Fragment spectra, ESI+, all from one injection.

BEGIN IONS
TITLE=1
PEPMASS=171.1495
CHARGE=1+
55.055 22 C4H7+ (loss of C5H12N2O)
56.965 3
67.055 10 C5H7+ (loss of C4H12N2O)
69.070 12 C5H9+ (loss of C4H10N2O)
72.045 50 C3H6NO+ (loss of C6H13N)
79.055 5 C6H7+ (loss of C3H12N2O)
81.070 7 C6H9+ (loss of C3H10N2O)
83.049 3 C5H7O+ (loss of C4H12N2)
83.086 21 C6H11+ (loss of C3H8N2O)
89.071 68 C3H9N2O+ (loss of C6H10)
93.070 6 C7H9+ (loss of C2H10N2O)
95.049 3
97.065 3 C6H9O+ (loss of C3H10N2)
97.101 17 C7H13+ (loss of C2H6N2O)
107.085 13 C8H11+ (loss of CH8N2O)
111.044 14
111.080 6 C7H11O+ (loss of C2H8N2)
125.096 6
139.039 11
148.977 12
153.092 5
171.149 100 C9H19N2O+ precursor
END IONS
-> [M+H]+ of C9H18N2O; best candidate, uncertain: 3-Cyclohexyl-1,1-dimethylurea, CN(C)C(=O)NC1CCCCC1. This scan alone may not settle the call. Retention time: 534 s.
Possible structures for C9H18N2O [M+H]+ (probability): 3-Cyclohexyl-1,1-dimethylurea, CN(C)C(=O)NC1CCCCC1 0.52; N,N,4,4,6-pentamethyl-5,6-dihydro-1,3-oxazin-2-amine, CC1CC(C)(C)N=C(N(C)C)O1 0.05; none of these 0.43

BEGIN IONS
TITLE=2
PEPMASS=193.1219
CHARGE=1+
81.070 12 C6H9+ (loss of C6H8O2)
93.071 8 C7H9+ (loss of C5H8O2)
105.070 25 C8H9+ (loss of C4H8O2)
107.086 12 C8H11+ (loss of C4H6O2)
107.960 26
109.065 11 C7H9O+ (loss of C5H8O)
109.101 9 C8H13+ (loss of C4H4O2)
119.049 8 C8H7O+ (loss of C4H10O)
119.086 25 C9H11+ (loss of C3H6O2)
133.065 33 C9H9O+ (loss of C3H8O)
133.101 37
135.044 11 C8H7O2+ (loss of C4H10)
135.080 11 C9H11O+ (loss of C3H6O)
135.117 13 C10H15+ (loss of C2H2O2)
147.117 14 C11H15+ (loss of CH2O2)
157.102 8 C12H13+ (loss of 2 H2O)
161.060 27
170.914 27
175.112 8 C12H15O+ (loss of H2O)
175.149 11
188.925 100
193.122 12 C12H17O2+ precursor
END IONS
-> Composition C12H17O2+; not identified further. Retention time: 539 s.

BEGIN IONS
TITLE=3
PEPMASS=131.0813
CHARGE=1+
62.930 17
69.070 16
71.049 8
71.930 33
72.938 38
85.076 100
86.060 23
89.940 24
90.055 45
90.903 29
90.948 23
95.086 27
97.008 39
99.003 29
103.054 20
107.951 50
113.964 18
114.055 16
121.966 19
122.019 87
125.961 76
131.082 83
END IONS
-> Composition C5H11N2O2+; not identified further. Much of the strong signal is not assigned to this ion. Retention time: 539 s.

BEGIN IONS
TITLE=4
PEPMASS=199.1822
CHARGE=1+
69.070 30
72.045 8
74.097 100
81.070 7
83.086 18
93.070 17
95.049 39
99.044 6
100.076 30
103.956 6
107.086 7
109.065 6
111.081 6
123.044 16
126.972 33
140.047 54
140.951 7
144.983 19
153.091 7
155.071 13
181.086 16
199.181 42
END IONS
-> By mass alone: 83.086 C6H11+, 81.070 C6H9+, 74.097 C4H12N+, 72.045 C3H6NO+, 69.070 C5H9+. Retention time: 529 s.

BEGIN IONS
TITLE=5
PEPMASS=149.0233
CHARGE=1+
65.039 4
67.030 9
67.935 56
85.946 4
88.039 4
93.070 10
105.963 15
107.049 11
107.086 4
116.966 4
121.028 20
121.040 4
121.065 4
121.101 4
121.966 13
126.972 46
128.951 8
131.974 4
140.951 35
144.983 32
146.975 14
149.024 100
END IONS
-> Tentative composition C8H5O3+. This scan alone may not settle the call. Much of the strong signal is not assigned to this ion. Retention time: 533 s.

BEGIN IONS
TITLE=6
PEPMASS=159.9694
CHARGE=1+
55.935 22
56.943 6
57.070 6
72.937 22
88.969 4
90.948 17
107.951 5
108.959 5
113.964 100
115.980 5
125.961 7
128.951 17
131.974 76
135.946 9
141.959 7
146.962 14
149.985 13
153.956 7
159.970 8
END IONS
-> Reads as inorganic or metal-containing ion. Retention time: 538 s.

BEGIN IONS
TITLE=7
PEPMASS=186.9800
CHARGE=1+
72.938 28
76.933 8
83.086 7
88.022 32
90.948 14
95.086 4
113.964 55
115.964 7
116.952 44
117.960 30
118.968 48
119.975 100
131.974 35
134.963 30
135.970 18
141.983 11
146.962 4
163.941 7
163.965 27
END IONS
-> Reads as inorganic or metal-containing ion. Retention time: 534 s.

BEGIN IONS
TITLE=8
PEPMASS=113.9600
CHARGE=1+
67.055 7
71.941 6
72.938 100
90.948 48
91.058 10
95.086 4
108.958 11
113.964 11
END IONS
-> Reads as inorganic or metal-containing ion. This scan alone may not settle the call. Retention time: 538 s.

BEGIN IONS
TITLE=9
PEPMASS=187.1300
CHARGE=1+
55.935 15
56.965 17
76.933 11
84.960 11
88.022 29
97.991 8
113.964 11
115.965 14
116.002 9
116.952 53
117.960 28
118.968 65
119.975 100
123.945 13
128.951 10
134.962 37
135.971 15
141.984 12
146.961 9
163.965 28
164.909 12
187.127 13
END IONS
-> Not annotated. Retention time: 537 s.

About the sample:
Organism: Homo sapiens
Instrument: Q Exactive
Sample metadata: method: C18 positive ESI, Q Exactive; extract: ethanol-water (9:1); clinical group: healthy; material: arm skin
Data set: Amerindians UrbanizationGradient
Keywords: feces, urine, skin, urban
